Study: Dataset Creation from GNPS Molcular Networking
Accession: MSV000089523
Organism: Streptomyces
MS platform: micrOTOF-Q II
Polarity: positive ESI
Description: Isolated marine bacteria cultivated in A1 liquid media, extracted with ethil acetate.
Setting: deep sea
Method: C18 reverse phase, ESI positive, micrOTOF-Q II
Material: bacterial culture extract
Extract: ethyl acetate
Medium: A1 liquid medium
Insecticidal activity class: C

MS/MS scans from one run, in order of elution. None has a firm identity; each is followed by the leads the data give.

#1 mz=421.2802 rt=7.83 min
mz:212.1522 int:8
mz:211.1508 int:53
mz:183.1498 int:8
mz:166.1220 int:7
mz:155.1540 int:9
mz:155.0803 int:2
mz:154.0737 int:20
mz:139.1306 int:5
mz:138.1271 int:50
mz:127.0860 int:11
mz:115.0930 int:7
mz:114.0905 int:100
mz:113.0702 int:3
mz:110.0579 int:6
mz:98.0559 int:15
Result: Best ion formula, uncertain: C22H37N4O4+. Confidence 0.65.
Chance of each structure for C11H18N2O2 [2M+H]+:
- Cyclo(proline-leucine), CC(C)CC1NC(=O)C2CCCN2C1=O, p=30%
- not listed, p=70%
Peak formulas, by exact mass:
- 166.1220 = C10H16NO+
- 155.1540 = C9H19N2+
- 154.0737 = C7H10N2O2+•
- 138.1271 = C9H16N+
- 127.0860 = C6H11N2O+
- 114.0905 = C6H12NO+

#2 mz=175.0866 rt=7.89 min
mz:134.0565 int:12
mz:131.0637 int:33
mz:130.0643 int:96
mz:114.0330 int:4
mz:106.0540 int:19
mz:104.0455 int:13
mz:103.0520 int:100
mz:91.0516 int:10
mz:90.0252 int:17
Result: Best ion formula, uncertain: C10H11N2O+. A better scan would help confirm this. Much of the strong signal is not assigned to this ion.

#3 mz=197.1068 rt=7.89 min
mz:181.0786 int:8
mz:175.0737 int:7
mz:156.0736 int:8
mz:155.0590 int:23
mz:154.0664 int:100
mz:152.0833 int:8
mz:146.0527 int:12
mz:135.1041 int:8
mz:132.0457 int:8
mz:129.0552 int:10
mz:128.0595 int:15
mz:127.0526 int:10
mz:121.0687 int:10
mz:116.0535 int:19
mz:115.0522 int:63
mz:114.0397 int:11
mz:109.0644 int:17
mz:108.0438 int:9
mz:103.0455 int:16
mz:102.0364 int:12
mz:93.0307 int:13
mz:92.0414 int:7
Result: Best ion formula, uncertain: C13H13N2+. Much of the strong signal is not assigned to this ion.

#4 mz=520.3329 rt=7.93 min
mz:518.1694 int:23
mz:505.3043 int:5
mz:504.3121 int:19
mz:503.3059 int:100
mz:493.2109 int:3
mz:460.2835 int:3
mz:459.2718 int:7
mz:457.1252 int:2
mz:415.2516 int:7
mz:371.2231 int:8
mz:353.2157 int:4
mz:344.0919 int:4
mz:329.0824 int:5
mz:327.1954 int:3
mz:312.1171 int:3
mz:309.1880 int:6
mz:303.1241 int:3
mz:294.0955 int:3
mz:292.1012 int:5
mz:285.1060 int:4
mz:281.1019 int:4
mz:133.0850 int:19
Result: Likely undecaethylene glycol, OCCOCCOCCOCCOCCOCCOCCOCCOCCOCCOCCO (C22H46O12, [M+NH4]+). A better scan would help confirm this. Confidence 0.79.
Chance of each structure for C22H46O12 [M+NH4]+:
- undecaethylene glycol, OCCOCCOCCOCCOCCOCCOCCOCCOCCOCCOCCO, p=79%
- not listed, p=21%
Peak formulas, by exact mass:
- 503.3059 = C22H47O12+
- 415.2516 = C18H39O10+ (*OCCOCCOCCOCCOCCOCCOCCOCCOCCO)
- 371.2231 = C16H35O9+ (*OCCOCCOCCOCCOCCOCCOCCOCCO)
- 133.0850 = C6H13O3+ (*CCOCCOCCO)

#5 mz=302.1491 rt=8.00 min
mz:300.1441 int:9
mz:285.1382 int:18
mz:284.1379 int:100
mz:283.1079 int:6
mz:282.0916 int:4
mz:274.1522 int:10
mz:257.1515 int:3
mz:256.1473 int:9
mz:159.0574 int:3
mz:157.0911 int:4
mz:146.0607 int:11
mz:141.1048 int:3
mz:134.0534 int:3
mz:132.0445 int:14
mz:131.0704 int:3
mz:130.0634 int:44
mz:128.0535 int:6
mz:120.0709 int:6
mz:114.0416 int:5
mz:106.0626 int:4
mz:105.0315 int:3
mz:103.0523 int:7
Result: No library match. Candidate ion formulas, none certain: C16H20N3O3+ (50% of fragment height). Top candidate: [M+H]+ of C16H19N3O3. Assuming C16H20N3O3+: main product ions: 284.1379 C16H18N3O2+, 274.1522 C15H20N3O2+, 132.0445 C8H6NO+, 130.0634 C9H8N+. Losses from the precursor: H2O to 284.1379.

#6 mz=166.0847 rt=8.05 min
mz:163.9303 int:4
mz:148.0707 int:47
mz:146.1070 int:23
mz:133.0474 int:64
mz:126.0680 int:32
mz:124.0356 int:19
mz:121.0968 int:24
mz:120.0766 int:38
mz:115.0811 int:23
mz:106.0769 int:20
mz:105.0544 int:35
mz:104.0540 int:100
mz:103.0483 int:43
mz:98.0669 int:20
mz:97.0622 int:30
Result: Best ion formula, uncertain: C9H12NO2+. This spectrum alone may not be enough to confirm it. Much of the strong signal is not assigned to this ion.

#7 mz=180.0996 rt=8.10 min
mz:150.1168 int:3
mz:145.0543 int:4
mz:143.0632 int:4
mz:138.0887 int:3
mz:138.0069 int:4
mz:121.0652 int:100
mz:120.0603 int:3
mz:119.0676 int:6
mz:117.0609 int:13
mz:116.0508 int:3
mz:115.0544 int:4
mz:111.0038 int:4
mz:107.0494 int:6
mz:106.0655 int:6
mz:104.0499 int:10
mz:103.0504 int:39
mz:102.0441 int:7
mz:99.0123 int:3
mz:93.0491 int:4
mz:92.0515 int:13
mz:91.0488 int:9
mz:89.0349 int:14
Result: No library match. No formula scored well. Losses from the precursor: C3H9NO2 to 89.0349. Fragments with one fitting formula: 106.0655 C7H8N+, 104.0499 C7H6N+.

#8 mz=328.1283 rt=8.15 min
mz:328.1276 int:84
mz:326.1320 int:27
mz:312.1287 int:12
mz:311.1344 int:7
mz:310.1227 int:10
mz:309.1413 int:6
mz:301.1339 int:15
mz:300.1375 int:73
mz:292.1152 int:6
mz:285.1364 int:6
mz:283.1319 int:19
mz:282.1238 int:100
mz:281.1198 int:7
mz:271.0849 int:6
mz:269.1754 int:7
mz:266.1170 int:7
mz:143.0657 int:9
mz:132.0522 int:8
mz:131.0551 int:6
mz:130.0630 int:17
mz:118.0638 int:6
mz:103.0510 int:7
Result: Best ion formula, uncertain: C17H18N3O4+.

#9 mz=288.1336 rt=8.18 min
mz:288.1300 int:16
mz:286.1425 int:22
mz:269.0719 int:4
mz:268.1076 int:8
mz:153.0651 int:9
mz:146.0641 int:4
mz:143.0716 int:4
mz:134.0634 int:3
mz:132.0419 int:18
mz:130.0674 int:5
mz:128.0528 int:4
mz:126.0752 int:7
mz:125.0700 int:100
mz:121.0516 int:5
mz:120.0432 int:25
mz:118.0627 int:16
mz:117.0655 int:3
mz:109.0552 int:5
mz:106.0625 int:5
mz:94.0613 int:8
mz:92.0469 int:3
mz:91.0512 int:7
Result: Best ion formula, uncertain: C15H18N3O3+. Confidence 0.80.
Peak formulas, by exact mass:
- 288.1300 = C15H18N3O3+ (precursor)
- 153.0651 = C7H9N2O2+
- 125.0700 = C6H9N2O+
- 120.0432 = C7H6NO+

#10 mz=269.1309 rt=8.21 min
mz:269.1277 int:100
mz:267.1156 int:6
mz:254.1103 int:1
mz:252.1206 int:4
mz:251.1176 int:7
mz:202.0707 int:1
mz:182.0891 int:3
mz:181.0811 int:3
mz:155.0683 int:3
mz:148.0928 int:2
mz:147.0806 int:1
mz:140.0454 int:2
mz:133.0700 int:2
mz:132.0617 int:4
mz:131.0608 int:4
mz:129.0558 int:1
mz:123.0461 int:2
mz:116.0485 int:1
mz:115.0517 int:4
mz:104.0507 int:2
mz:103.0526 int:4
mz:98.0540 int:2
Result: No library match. No formula scored well.

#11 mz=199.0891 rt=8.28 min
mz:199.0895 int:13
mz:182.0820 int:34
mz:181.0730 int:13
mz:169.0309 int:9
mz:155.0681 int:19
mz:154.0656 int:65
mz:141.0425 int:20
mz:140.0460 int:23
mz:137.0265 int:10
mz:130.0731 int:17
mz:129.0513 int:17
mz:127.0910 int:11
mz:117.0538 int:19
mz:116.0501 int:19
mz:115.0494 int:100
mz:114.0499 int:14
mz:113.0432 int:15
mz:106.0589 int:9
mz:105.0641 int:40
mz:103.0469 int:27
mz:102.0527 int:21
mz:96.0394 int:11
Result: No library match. No formula scored well.

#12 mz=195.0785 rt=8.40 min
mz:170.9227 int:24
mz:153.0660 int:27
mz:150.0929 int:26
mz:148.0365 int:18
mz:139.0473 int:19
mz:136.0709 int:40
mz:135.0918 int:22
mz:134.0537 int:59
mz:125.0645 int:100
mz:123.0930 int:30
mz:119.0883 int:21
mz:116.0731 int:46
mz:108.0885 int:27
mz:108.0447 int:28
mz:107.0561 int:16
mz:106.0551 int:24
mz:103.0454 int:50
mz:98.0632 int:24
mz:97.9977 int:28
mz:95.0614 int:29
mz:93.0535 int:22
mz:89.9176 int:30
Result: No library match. No formula scored well. Fragments with one fitting formula: 108.0447 C6H6NO+, 93.0535 C3H9O3+.

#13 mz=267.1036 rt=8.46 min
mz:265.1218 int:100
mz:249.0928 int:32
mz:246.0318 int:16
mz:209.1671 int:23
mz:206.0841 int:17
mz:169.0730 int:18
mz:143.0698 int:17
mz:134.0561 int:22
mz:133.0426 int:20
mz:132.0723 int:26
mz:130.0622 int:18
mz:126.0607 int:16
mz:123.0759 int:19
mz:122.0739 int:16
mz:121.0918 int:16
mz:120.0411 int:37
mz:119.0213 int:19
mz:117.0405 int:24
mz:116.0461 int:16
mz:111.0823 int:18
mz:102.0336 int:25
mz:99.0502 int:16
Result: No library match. No formula scored well. Losses from the precursor: H2O to 249.0928.

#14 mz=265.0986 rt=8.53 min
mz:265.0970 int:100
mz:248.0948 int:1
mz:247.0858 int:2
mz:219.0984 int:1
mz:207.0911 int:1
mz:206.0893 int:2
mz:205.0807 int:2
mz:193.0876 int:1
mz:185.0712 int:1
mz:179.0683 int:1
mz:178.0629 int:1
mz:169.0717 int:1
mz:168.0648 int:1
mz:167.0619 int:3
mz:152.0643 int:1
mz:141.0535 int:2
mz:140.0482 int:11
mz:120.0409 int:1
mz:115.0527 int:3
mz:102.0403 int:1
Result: C16H13N2O2+; most likely C16H12N2O2 as [M+H]+. No structure assigned. Confidence 0.73.
Chance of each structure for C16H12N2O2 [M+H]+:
- Perlolyrine, OCc1ccc(-c2nccc3c2[nH]c2ccccc23)o1, p=23%
- OCc1ccc(-c2nccc3[nH]c4ccccc4c23)o1, p=7%
- not listed, p=70%
Peak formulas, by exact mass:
- 265.0970 = C16H13N2O2+ (precursor)
- 247.0858 = C16H11N2O+
- 185.0712 = C11H9N2O+
- 140.0482 = C10H6N+
- 115.0527 = C9H7+

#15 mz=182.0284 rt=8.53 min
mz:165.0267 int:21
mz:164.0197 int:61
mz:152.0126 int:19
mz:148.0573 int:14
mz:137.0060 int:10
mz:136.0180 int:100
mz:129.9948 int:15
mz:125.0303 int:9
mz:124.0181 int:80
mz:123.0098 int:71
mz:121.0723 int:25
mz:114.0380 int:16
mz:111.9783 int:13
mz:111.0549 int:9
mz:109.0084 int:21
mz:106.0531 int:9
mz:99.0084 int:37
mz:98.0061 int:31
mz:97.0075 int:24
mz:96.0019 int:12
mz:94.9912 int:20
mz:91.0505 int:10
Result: Best ion formula, uncertain: C8H8NO2S+. This spectrum alone may not be enough to confirm it. Much of the strong signal is not assigned to this ion.

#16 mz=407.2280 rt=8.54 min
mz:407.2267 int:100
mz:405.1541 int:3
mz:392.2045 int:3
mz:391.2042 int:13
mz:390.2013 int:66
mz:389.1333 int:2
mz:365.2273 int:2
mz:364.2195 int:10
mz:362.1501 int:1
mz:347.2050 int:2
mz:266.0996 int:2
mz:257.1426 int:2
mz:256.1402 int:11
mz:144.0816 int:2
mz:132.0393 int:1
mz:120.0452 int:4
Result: Best ion formula, uncertain: C20H31N4O5+. Confidence 0.66.
Peak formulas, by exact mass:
- 407.2267 = C20H31N4O5+ (precursor)
- 390.2013 = C20H28N3O5+
- 364.2195 = C19H30N3O4+
- 256.1402 = C12H20N2O4+•

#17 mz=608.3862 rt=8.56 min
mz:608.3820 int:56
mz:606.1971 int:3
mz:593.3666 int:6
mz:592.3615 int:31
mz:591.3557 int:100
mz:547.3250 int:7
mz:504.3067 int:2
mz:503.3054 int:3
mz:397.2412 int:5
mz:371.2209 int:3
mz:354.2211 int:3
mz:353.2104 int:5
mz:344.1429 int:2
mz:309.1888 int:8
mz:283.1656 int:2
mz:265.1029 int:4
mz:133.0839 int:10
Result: Likely HO-PEG13-OH, OCCOCCOCCOCCOCCOCCOCCOCCOCCOCCOCCOCCOCCO (C26H54O14, [M+NH4]+). Confidence 0.73.
Chance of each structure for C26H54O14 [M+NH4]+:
- HO-PEG13-OH, OCCOCCOCCOCCOCCOCCOCCOCCOCCOCCOCCOCCOCCO, p=73%
- not listed, p=27%
Peak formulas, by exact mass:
- 608.3820 = C26H58NO14+ (precursor)
- 591.3557 = C26H55O14+
- 309.1888 = C14H29O7+ (*CCOCCOCCOCCOCCOCCOCCO)

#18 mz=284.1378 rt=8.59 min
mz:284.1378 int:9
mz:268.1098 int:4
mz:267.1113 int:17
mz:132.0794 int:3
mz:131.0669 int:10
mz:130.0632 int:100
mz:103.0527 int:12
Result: Best ion formula, uncertain: C16H18N3O2+. A better scan would help confirm this. Much of the strong signal is not assigned to this ion.

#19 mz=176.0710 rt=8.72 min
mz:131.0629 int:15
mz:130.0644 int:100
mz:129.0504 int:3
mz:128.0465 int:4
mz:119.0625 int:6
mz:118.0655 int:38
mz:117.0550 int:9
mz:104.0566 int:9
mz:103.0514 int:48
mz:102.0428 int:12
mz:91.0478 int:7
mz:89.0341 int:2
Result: C10H10NO2+; most likely C10H9NO2 as [M+H]+. No structure assigned. A better scan would help confirm this. Confidence 0.85.
Peak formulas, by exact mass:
- 130.0644 = C9H8N+
- 118.0655 = C8H8N+

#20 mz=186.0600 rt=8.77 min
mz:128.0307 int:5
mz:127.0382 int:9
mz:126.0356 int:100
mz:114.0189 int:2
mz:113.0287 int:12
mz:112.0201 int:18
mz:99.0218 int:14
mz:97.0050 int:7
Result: C8H12NO2S+; most likely C8H11NO2S as [M+H]+. No structure assigned. Confidence 0.85.
Chance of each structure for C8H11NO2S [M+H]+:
- CC(=O)OCCc1scnc1C, p=49%
- not listed, p=51%
Peak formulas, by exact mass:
- 126.0356 = C6H8NS+
- 112.0201 = C5H6NS+

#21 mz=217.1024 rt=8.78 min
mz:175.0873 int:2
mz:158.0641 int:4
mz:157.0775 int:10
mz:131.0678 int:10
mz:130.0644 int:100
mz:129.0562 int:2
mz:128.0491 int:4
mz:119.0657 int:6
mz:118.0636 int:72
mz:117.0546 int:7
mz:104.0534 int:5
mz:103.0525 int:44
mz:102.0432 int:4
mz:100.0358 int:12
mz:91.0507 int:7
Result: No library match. No formula scored well.

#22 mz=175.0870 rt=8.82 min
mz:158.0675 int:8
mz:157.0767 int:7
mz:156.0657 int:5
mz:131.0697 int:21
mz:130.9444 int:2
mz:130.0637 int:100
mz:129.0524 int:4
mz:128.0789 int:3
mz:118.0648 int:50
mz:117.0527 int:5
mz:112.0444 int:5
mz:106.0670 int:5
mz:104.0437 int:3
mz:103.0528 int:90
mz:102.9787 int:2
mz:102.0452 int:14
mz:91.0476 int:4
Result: C10H11N2O+; most likely C10H10N2O as [M+H]+. No structure assigned. Confidence 0.87.
Chance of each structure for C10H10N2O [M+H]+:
- indole-3-acetamide, NC(=O)Cc1c[nH]c2ccccc12, p=8%
- (NE)-N-[2-(1H-indol-3-yl)ethylidene]hydroxylamine, ON=CCc1c[nH]c2ccccc12, p=5%
- not listed, p=87%
Peak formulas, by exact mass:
- 130.0637 = C9H8N+
- 118.0648 = C8H8N+
- 103.0528 = C8H7+
- 102.0452 = C8H6+•
